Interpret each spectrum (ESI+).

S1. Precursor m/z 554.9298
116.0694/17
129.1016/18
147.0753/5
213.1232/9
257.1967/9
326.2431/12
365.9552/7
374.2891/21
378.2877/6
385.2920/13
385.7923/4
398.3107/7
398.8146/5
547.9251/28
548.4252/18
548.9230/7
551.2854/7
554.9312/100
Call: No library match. No formula scored well. Low-mass fragments fit 116.0694 C5H10NO2+. Retention 362 s.

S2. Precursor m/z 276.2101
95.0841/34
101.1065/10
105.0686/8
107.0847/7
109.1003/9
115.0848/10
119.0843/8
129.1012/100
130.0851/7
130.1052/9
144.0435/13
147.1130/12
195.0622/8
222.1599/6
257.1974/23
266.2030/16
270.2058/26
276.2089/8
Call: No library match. No formula scored well. Low-mass fragments fit 115.0848 C5H11N2O+, 101.1065 C5H13N2+. Retention 401 s.

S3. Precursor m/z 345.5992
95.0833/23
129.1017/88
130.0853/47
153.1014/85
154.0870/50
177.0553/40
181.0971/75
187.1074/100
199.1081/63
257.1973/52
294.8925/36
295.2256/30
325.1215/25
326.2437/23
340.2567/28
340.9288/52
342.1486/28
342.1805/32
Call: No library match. No formula scored well. Retention 360 s.

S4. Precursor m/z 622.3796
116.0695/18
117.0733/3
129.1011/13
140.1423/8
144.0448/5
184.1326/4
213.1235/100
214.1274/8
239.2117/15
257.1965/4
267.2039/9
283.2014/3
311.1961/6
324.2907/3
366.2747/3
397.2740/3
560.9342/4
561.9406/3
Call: Ion formula probably C31H52N5O8+. Retention 413 s.
Peak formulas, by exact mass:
  116.0695 = C5H10NO2+
  140.1423 = C9H18N+
  144.0448 = C9H6NO+
  213.1235 = C10H17N2O3+
  239.2117 = C14H27N2O+

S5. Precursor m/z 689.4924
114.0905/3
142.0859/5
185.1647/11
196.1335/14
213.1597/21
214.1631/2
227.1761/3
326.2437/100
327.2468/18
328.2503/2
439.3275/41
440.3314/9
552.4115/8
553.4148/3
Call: C37H65N6O6+; most likely C37H64N6O6 as [M+H]+. No structure assigned. Retention 418 s.
Peak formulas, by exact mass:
  142.0859 = C7H12NO2+
  185.1647 = C10H21N2O+
  196.1335 = C11H18NO2+
  213.1597 = C11H21N2O2+
Possible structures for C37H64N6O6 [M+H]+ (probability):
  CNC(C(=O)NC(C(=O)N(C)C(C(=O)N(C)C(C(=O)N(C)C(C(=O)NCCc1ccc(O)cc1)C(C)C)C(C)C)C(C)C)C(C)C)C(C)C, p=8%
  CNC(C(=O)NC(C(=O)N(C)C(C(=O)N(C)C(C(=O)N(C)C(C(=O)NCC(O)c1ccccc1)C(C)C)C(C)C)C(C)C)C(C)C)C(C)C, p=7%
  CNC(C(=O)NC(C(=O)N(C)C(C(=O)N(C)C(C(=O)N(C)C(C(=O)NCCc1ccccc1O)C(C)C)C(C)C)C(C)C)C(C)C)C(C)C (in silico), p=5%
  CNC(C(=O)NC(C(=O)N(C)C(C(=O)N(C)C(C(=O)N(C)C(C(=O)NCCc1cccc(O)c1)C(C)C)C(C)C)C(C)C)C(C)C)C(C)C (in silico), p=3%
  not listed, p=77%

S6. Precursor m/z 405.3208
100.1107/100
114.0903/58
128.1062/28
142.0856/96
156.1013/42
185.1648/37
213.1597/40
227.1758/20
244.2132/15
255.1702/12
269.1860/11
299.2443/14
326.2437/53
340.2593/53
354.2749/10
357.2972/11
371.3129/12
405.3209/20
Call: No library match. Ranked ion formulas (unconfirmed): C23H41N4O2+ (85% of fragment height). Low-mass fragments fit 100.1107 C6H14N+. Retention 370 s.

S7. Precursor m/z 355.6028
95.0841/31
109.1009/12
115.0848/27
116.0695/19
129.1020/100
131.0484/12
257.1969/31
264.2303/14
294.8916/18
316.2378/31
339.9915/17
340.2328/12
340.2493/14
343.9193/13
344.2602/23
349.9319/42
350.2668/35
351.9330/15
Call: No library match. No formula scored well. Low-mass fragments fit 116.0695 C5H10NO2+, 115.0848 C5H11N2O+. Retention 366 s.

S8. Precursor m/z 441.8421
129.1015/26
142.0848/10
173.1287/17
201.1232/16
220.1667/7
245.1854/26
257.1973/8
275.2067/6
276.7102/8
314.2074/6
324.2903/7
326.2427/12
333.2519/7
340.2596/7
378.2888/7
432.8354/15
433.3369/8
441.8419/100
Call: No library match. No formula scored well. Retention 401 s.

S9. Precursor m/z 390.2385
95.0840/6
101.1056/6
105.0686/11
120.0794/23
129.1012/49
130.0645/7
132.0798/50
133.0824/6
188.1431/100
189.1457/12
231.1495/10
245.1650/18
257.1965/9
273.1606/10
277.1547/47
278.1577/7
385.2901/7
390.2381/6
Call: Ion formula probably C21H32N3O4+. This scan alone may not settle the call. Retention 417 s.
Peak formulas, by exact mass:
  95.0840 = C7H11+
  101.1056 = C5H13N2+
  105.0686 = C8H9+
  120.0794 = C8H10N+
  130.0645 = C9H8N+
  132.0798 = C9H10N+
  188.1431 = C13H18N+
  231.1495 = C14H19N2O+ (C7H13NO3 lost)
  245.1650 = C15H21N2O+ (C6H11NO3 lost)
  273.1606 = C16H21N2O2+ (C5H11NO2 lost)
  390.2381 = C21H32N3O4+ precursor

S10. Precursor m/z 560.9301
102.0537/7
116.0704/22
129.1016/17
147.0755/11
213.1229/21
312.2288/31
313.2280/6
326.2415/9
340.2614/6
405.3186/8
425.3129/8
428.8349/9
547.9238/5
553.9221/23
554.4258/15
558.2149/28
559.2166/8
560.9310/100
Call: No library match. No formula scored well. Low-mass fragments fit 116.0704 C5H10NO2+, 102.0537 C4H8NO2+. Retention 368 s.

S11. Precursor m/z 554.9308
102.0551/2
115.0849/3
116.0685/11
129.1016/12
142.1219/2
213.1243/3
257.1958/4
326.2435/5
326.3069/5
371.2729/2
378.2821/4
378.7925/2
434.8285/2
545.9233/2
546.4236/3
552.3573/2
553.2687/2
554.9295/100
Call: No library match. No formula scored well. Low-mass fragments fit 116.0685 C5H10NO2+, 115.0849 C5H11N2O+, 102.0551 C4H8NO2+. Retention 384 s.

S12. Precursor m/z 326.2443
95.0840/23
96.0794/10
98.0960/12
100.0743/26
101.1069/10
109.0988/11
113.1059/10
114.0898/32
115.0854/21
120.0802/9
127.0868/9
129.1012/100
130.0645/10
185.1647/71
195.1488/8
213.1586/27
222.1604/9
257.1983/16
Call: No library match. No formula scored well. Low-mass fragments fit 115.0854 C5H11N2O+, 113.1059 C6H13N2+, 101.1069 C5H13N2+, 98.0960 C6H12N+. Retention 395 s.

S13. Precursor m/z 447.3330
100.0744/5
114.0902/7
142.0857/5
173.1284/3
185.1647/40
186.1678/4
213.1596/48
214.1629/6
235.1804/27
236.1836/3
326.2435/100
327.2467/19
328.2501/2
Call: C25H43N4O3+; most likely C25H42N4O3 as [M+H]+. No structure assigned. Retention 395 s.
Peak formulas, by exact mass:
  100.0744 = C5H10NO+
  114.0902 = C6H12NO+
  142.0857 = C7H12NO2+
  185.1647 = C10H21N2O+
  213.1596 = C11H21N2O2+
  235.1804 = C14H23N2O+
Possible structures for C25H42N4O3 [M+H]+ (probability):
  CNC(C(=O)NC(C(=O)N(C)C(C(=O)NCCc1ccccc1)C(C)C)C(C)C)C(C)C, p=45%
  CC(C)C(N)C(=O)N(C)C(C(=O)N(C)C(C(=O)NCCc1ccccc1)C(C)C)C(C)C (in silico), p=5%
  not listed, p=50%

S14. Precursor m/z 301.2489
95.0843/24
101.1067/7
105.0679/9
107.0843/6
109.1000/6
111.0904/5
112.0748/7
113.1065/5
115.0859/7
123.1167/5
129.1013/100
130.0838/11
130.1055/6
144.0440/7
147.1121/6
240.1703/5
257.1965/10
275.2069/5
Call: Tentatively Lys-C10:0, CCCCCCCCCC(=O)NC(CCCCN)C(=O)O (C16H32N2O3, [M+H]+). This scan alone may not settle the call. Retention 414 s.
Peak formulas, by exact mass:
  95.0843 = C7H11+
  101.1067 = C5H13N2+
  105.0679 = C8H9+ (C8H24N2O3 lost)
  107.0843 = C8H11+ (C8H22N2O3 lost)
  109.1000 = C8H13+ (C8H20N2O3 lost)
  111.0904 = C6H11N2+ (C10H22O3 lost)
  112.0748 = C6H10NO+ (C10H23NO2 lost)
  113.1065 = C6H13N2+ (C10H20O3 lost)
  115.0859 = C5H11N2O+ (C11H22O2 lost)
  123.1167 = C9H15+ (C7H18N2O3 lost)
  130.0838 = C6H12NO2+ (C10H21NO lost)
  147.1121 = C6H15N2O2+ (C10H18O lost)
Possible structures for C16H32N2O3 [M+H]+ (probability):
  Lys-C10:0, CCCCCCCCCC(=O)NC(CCCCN)C(=O)O, p=56%
  not listed, p=44%

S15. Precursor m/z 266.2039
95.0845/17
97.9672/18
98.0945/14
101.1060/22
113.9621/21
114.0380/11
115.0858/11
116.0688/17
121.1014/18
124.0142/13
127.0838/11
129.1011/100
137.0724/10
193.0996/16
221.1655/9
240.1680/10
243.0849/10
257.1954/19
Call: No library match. No formula scored well. Low-mass fragments fit 101.1060 C5H13N2+. Retention 404 s.

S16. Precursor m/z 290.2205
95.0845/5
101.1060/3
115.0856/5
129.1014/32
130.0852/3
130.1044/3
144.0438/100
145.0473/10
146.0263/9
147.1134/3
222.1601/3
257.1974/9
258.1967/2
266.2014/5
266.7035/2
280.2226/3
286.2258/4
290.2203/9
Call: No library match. Ranked ion formulas (unconfirmed): C17H28N3O+ (64% of fragment height). Low-mass fragments fit 115.0856 C5H11N2O+. Retention 367 s.

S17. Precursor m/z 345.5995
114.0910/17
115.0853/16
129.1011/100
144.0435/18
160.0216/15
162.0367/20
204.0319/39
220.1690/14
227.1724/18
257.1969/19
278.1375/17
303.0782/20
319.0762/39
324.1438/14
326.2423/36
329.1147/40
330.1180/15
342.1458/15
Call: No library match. No formula scored well. Low-mass fragments fit 115.0853 C5H11N2O+. Retention 384 s.

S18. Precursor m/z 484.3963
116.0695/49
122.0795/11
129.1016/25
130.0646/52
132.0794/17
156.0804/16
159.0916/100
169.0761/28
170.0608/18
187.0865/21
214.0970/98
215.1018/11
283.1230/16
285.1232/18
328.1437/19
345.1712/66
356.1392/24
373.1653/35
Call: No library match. No formula scored well. Low-mass fragments fit 122.0795 C4H12NO3+, 116.0695 C5H10NO2+. Retention 372 s.

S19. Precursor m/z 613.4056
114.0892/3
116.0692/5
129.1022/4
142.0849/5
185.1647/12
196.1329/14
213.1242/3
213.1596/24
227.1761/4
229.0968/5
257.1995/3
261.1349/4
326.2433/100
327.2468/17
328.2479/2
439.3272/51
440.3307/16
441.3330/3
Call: Ion formula probably C33H53N6O5+. Retention 408 s.
Peak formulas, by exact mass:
  116.0692 = C5H10NO2+
  142.0849 = C7H12NO2+
  185.1647 = C10H21N2O+
  196.1329 = C11H18NO2+
  213.1596 = C11H21N2O2+
  229.0968 = C13H13N2O2+
Possible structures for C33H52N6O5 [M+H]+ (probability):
  CNC(C(=O)NC(C(=O)N(C)C(C(=O)N(C)C(C(=O)NCC(=O)c1c[nH]c2ccccc12)C(C)C)C(C)C)C(C)C)C(C)C (in silico), p=12%
  not listed, p=88%

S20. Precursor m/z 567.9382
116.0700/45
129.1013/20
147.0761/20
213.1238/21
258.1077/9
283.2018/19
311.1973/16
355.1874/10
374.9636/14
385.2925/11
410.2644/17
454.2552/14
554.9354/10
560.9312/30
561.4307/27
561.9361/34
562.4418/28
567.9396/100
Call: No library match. No formula scored well. Low-mass fragments fit 116.0700 C5H10NO2+. Retention 379 s.

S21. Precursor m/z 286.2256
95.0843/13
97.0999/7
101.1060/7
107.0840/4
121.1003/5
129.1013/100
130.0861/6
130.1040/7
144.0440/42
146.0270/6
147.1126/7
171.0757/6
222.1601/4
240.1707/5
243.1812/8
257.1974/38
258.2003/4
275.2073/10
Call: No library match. No formula scored well. Low-mass fragments fit 101.1060 C5H13N2+, 97.0999 C7H13+. Retention 403 s.

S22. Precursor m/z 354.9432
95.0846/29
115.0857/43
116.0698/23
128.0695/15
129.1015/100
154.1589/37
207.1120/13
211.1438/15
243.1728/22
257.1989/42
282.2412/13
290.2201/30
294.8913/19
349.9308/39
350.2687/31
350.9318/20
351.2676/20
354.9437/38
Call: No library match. No formula scored well. Low-mass fragments fit 154.1589 C10H20N+, 116.0698 C5H10NO2+, 115.0857 C5H11N2O+. Retention 378 s.

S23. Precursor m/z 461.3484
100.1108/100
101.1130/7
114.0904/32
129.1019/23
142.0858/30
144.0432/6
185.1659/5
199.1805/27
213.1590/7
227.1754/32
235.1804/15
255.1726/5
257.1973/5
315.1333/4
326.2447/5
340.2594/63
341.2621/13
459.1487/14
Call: C26H45N4O3+; most likely C26H44N4O3 as [M+H]+. No structure assigned. Retention 414 s.
Peak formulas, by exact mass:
  100.1108 = C6H14N+
  114.0904 = C6H12NO+
  142.0858 = C7H12NO2+
  144.0432 = C9H6NO+
  185.1659 = C10H21N2O+
  199.1805 = C11H23N2O+
  213.1590 = C11H21N2O2+
  235.1804 = C14H23N2O+
  255.1726 = C18H23O+

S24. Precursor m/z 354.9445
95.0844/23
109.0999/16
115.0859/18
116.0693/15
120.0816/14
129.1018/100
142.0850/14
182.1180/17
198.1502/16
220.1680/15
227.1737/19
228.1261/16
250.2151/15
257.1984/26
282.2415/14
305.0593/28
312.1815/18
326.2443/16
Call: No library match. No formula scored well. Low-mass fragments fit 116.0693 C5H10NO2+, 115.0859 C5H11N2O+. Retention 409 s.

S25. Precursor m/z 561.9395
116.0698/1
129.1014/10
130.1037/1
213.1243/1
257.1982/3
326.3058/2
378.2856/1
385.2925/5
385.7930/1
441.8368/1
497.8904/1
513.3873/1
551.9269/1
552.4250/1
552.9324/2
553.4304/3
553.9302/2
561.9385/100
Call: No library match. No formula scored well. Low-mass fragments fit 116.0698 C5H10NO2+. Retention 377 s.

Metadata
Sample origin: Photorhabdus or Xenorhabdus
MS platform: impact
Preparation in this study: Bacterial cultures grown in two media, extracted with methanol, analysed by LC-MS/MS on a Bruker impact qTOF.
Extract: methanol
Material: bacterial culture extract
Method: Bruker impact qTOF LC-MS/MS
Data set: PhotoXeno Thai screen
